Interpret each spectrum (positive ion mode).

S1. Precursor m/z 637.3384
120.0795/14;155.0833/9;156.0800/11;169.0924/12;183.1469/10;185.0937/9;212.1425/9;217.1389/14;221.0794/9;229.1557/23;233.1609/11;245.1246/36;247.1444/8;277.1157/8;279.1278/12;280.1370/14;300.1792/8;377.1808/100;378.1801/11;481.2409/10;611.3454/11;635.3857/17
No confident formula. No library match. Eluted at 4.1 min.

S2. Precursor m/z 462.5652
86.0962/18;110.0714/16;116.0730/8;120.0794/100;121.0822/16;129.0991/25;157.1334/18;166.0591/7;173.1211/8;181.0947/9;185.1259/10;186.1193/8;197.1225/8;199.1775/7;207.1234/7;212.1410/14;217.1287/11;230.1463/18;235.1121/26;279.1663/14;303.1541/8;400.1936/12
By mass alone: 86.0962 C5H12N+. Possible markers: 86.0962 (leucine or isoleucine immonium). No confident formula. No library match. Eluted at 4.0 min.

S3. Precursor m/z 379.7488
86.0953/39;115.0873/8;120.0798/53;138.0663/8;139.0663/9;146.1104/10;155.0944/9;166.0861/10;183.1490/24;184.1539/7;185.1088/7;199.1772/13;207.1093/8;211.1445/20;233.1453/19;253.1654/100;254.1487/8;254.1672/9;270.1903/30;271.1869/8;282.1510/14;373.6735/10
By mass alone: 115.0873 C5H11N2O+, 86.0953 C5H12N+. Possible markers: 86.0953 (leucine or isoleucine immonium). No confident formula. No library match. Eluted at 4.0 min.

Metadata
Organism: Mus musculus
Acquired on: maXis
Run details: extract: methanol-water (7:3); background: antibiotic treated (ampicillin, vancomycin, neomycin, metronidazole); material: stomach; treatment: gavage of Taurocholic acid; health: healthy; method: C18 reverse phase, ESI positive, maXis Impact HD
Title: Antibiotic Mice All Tissue
MassIVE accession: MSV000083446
